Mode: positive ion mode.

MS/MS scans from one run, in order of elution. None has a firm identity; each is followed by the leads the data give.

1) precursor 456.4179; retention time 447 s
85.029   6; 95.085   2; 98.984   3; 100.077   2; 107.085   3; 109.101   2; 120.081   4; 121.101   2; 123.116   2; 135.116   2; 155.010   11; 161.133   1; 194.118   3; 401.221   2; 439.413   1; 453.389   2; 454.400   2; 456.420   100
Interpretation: Low-mass fragments fit 121.101 C9H13+, 120.081 C8H10N+, 109.101 C8H13+, 107.085 C8H11+. Commonly read as 120.081 (phenylalanine immonium), though other structures fit. No confident formula. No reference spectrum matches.

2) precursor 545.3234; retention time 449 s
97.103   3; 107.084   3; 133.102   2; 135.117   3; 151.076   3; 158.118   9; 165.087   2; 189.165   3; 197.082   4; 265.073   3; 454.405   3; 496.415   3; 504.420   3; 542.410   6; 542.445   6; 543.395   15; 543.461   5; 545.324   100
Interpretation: Low-mass fragments fit 158.118 C8H16NO2+, 135.117 C10H15+, 133.102 C10H13+. No confident formula. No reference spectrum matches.

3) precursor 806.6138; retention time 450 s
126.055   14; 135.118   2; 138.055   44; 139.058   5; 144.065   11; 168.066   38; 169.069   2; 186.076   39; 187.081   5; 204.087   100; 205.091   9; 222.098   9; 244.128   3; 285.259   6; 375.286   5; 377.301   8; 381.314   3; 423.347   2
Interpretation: Low-mass fragments fit 168.066 C8H10NO3+, 144.065 C6H10NO3+, 138.055 C7H8NO2+, 126.055 C6H8NO2+. No confident formula. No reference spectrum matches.

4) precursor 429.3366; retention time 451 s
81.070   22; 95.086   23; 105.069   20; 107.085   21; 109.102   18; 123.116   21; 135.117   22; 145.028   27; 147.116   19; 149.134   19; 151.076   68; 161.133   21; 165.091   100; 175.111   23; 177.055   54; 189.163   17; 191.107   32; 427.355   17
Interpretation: Ion C28H45O3+, likely [M+H]+ of C28H44O3; structure open. (p = 0.82).
Annotated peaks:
191.107: C12H15O2+
189.163: C14H21+
177.055: C10H9O3+
175.111: C12H15O+
165.091: C10H13O2+
161.133: C12H17+
151.076: C9H11O2+
147.116: C11H15+
145.028: C9H5O2+
135.117: C10H15+
109.102: C8H13+
107.085: C8H11+
105.069: C8H9+
95.086: C7H11+
81.070: C6H9+

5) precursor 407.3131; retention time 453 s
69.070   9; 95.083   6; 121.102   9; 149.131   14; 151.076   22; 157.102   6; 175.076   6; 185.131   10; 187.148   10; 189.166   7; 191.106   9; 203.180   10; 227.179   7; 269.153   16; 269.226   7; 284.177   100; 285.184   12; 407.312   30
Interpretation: Ion formula C23H44NaO4+; adduct and structure open. This ion alone may not settle the call. Much of the strong signal is not assigned to this ion.

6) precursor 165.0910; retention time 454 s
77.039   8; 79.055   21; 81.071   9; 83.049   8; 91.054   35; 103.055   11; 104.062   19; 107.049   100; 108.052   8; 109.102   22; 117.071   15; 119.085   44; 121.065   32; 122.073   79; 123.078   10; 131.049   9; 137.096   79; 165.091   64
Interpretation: Ion C10H13O2+, likely [M+H]+ of C10H12O2; structure open. (p = 0.85).
Annotated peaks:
165.091: precursor
137.096: C9H13O+ (loss of CO)
131.049: C9H7O+ (loss of CH6O)
122.073: C8H10O+•
121.065: C8H9O+ (loss of C2H4O)
119.085: C9H11+ (loss of CH2O2)
109.102: C8H13+ (loss of C2O2)
107.049: C7H7O+ (loss of C3H6O)
104.062: C8H8+•
103.055: C8H7+ (loss of C2H6O2)
91.054: C7H7+ (loss of C3H6O2)
83.049: C5H7O+ (loss of C5H6O)
81.071: C6H9+ (loss of C4H4O2)
79.055: C6H7+ (loss of C4H6O2)
77.039: C6H5+ (loss of C4H8O2)

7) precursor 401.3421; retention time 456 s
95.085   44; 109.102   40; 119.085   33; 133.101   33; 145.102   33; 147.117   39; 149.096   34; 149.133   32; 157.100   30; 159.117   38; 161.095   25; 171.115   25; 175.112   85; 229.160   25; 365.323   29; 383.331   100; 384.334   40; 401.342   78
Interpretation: Neutral losses: H2O to 383.331. Low-mass fragments fit 159.117 C12H15+, 147.117 C11H15+, 145.102 C11H13+, 133.101 C10H13+, 109.102 C8H13+, 95.085 C7H11+. No confident formula. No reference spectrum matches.

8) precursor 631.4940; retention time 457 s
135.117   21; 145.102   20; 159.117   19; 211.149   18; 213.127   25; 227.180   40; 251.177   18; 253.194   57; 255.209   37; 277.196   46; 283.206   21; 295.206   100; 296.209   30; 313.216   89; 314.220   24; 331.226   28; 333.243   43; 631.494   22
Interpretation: Tentative composition C39H67O6+. (p = 0.79).
Annotated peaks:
631.494: precursor
333.243: C21H33O3+
313.216: C21H29O2+
295.206: C21H27O+
283.206: C20H27O+
277.196: C21H25+
253.194: C19H25+
227.180: C17H23+
213.127: C15H17O+
211.149: C16H19+
159.117: C12H15+
145.102: C11H13+
135.117: C10H15+

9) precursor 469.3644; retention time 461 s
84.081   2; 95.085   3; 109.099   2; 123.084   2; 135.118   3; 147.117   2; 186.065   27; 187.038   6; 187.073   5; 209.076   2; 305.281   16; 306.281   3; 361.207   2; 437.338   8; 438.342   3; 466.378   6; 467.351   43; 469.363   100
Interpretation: Neutral losses: CH4O to 437.338. Low-mass fragments fit 147.117 C11H15+. No confident formula. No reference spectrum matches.

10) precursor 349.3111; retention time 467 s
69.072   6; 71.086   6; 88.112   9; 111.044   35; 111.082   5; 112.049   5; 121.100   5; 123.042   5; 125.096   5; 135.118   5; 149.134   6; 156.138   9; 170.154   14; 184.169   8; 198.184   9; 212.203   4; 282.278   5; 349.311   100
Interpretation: Low-mass fragments fit 125.096 C8H13O+, 111.044 C6H7O2+, 88.112 C5H14N+, 71.086 C5H11+. No confident formula. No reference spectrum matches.

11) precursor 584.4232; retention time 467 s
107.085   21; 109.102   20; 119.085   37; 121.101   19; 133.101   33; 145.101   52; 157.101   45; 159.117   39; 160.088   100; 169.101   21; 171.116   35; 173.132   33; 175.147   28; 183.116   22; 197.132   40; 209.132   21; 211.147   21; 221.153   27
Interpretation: Low-mass fragments fit 169.101 C13H13+, 159.117 C12H15+, 157.101 C12H13+, 145.101 C11H13+, 133.101 C10H13+, 121.101 C9H13+, 109.102 C8H13+. No confident formula. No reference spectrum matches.

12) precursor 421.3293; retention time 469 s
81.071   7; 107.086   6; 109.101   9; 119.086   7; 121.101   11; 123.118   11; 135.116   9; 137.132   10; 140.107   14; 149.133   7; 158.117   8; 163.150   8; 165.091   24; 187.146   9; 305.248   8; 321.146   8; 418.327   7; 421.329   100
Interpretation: Ion C24H46NaO4+, likely [M+Na]+ of C24H46O4; structure open. This ion alone may not settle the call. (p = 0.90).
Annotated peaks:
421.329: precursor
165.091: C10H13O2+
149.133: C11H17+
137.132: C10H17+
121.101: C9H13+
119.086: C9H11+
109.101: C8H13+
107.086: C8H11+
81.071: C6H9+

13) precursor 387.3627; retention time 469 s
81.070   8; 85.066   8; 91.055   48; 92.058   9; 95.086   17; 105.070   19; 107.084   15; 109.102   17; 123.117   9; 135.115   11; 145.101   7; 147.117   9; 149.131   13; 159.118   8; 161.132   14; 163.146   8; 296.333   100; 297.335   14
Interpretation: Ion formula C27H47O+; adduct and structure open.

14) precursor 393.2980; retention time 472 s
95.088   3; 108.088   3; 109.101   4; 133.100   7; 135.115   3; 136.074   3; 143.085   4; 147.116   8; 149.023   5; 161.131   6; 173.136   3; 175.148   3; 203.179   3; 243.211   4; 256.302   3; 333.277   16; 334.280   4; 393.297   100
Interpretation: Ion C22H42NaO4+, likely [M+Na]+ of C22H42O4; structure open. This scan alone may not settle the call. (p = 0.78).
Annotated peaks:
393.297: precursor
333.277: C20H38NaO2+ (loss of C2H4O2)
203.179: C15H23+
175.148: C13H19+
147.116: C11H15+
143.085: C11H11+
109.101: C8H13+
Possible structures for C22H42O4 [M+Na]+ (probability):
Dioctyl adipate, CCCCCCCCOC(=O)CCCCC(=O)OCCCCCCCC, p=0.16
something else, p=0.84

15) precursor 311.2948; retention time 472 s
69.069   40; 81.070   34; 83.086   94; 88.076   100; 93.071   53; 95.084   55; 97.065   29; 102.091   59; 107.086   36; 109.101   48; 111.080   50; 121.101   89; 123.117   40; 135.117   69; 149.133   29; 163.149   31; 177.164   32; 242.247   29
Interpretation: Ion C20H39O2+, likely [M+H]+ of C20H38O2; structure open. (p = 0.81).
Annotated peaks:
163.149: C12H19+
149.133: C11H17+
135.117: C10H15+
123.117: C9H15+
121.101: C9H13+
111.080: C7H11O+
109.101: C8H13+
107.086: C8H11+
97.065: C6H9O+
83.086: C6H11+
81.070: C6H9+
69.069: C5H9+

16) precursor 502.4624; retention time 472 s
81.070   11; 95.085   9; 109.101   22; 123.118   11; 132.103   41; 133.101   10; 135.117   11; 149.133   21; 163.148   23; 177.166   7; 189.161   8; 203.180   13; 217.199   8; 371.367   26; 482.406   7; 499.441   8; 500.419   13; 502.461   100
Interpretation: Likely CC(C)CCCC(C)C1CCC2C3CCC4CC(NC(CC(C)C)C(=O)O)CCC4(C)C3CCC12C or a close isomer (C33H59NO2, [M+H]+). Likely class: Steroids and steroid derivatives. (p = 0.76).
Annotated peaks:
502.461: precursor
371.367: C27H47+
203.180: C15H23+
163.148: C12H19+
149.133: C11H17+
135.117: C10H15+
133.101: C10H13+
132.103: C6H14NO2+
109.101: C8H13+
95.085: C7H11+
81.070: C6H9+

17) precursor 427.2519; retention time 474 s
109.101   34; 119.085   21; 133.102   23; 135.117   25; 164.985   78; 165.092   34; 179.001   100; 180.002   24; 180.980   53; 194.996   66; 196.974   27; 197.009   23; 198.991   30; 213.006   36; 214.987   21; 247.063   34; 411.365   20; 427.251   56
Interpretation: Low-mass fragments fit 135.117 C10H15+, 119.085 C9H11+, 109.101 C8H13+. No confident formula. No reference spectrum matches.

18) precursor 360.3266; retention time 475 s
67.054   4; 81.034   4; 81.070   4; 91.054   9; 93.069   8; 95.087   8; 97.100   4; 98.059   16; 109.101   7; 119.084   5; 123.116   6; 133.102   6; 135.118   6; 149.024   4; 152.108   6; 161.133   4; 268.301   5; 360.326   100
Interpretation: A weak lead: FA 20:3 amide of pyrrolidine, C24H41NO, [M+H]+. This scan alone may not settle the call. (p = 0.67).
Annotated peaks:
360.326: precursor
268.301: C18H38N+ (loss of C6H4O)
161.133: C12H17+
152.108: C9H14NO+
135.118: C10H15+
123.116: C9H15+
109.101: C8H13+
98.059: C5H8NO+
93.069: C7H9+
91.054: C7H7+
81.070: C6H9+
81.034: C5H5O+
67.054: C5H7+

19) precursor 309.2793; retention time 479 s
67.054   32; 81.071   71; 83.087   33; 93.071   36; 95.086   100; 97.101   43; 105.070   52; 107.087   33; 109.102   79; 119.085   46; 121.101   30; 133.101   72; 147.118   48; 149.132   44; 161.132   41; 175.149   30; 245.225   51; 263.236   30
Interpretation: Ion C20H37O2+, likely [M+H]+ of C20H36O2; structure open. (p = 0.93).
Annotated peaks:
161.132: C12H17+
149.132: C11H17+
147.118: C11H15+
133.101: C10H13+
121.101: C9H13+
119.085: C9H11+
109.102: C8H13+
105.070: C8H9+
97.101: C7H13+
95.086: C7H11+
93.071: C7H9+
67.054: C5H7+

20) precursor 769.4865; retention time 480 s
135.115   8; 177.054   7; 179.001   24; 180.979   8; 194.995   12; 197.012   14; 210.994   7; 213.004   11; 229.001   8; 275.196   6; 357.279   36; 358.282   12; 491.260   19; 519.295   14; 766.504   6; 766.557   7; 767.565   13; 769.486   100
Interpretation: No confident formula. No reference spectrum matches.

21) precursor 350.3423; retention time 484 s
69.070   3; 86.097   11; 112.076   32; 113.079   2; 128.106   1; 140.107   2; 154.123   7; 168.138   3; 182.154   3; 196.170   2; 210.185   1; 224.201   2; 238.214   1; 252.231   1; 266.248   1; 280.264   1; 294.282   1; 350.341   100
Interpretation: Likely the lipid FA 18:1 amide of piperidine (C23H43NO, [M+H]+). (p = 0.84).
Annotated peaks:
350.341: precursor
266.248: C17H32NO+ (loss of C6H12)
224.201: C14H26NO+
210.185: C13H24NO+
196.170: C12H22NO+
182.154: C11H20NO+
168.138: C10H18NO+
154.123: C9H16NO+
140.107: C8H14NO+
112.076: C6H10NO+
86.097: C5H12N+
69.070: C5H9+

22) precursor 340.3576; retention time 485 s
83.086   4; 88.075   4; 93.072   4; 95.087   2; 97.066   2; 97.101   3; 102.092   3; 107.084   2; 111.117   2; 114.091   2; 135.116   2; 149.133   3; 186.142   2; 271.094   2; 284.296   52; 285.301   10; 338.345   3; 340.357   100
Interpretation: Ion C22H46NO+, likely [M+H]+ of C22H45NO; structure open. Likely class: Fatty Acyls. (p = 0.93).
Annotated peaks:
340.357: precursor
284.296: C18H38NO+ (loss of C4H8)
149.133: C11H17+
102.092: C5H12NO+
97.101: C7H13+
88.075: C4H10NO+
83.086: C6H11+
Possible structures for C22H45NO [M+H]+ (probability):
N-butyloctadecanamide, CCCCCCCCCCCCCCCCCC(=O)NCCCC, p=0.23
something else, p=0.77

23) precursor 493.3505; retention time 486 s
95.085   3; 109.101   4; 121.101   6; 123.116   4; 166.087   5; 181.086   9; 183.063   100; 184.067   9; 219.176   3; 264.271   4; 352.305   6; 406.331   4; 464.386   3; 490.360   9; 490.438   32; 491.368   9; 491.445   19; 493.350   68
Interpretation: Tentative composition C27H50NaO6+.
Annotated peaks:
493.350: precursor
183.063: C7H12NaO4+
181.086: C10H13O3+
121.101: C9H13+
109.101: C8H13+

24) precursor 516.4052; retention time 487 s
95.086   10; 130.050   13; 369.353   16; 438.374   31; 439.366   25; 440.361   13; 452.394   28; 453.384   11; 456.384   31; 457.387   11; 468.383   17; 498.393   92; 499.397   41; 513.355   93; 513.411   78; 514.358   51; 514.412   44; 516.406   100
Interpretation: Tentative composition C32H54NO4+.

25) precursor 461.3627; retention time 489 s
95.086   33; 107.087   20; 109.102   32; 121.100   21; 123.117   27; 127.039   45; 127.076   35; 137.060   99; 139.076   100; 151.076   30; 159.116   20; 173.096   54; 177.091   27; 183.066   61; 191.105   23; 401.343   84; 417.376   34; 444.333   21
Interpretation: Low-mass fragments fit 139.076 C8H11O2+, 137.060 C8H9O2+, 127.076 C7H11O2+, 127.039 C6H7O3+, 123.117 C9H15+. No confident formula. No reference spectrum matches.
